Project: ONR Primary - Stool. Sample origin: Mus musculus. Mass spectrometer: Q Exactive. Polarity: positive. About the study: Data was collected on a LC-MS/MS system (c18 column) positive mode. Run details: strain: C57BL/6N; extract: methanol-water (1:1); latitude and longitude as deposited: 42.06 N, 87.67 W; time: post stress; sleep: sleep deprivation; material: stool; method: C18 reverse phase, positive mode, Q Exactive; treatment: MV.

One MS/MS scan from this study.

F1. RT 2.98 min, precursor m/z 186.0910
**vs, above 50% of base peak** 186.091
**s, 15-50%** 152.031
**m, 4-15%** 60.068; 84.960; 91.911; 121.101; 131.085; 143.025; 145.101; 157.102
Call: Tentative composition C12H12NO+. This scan alone may not settle the call.
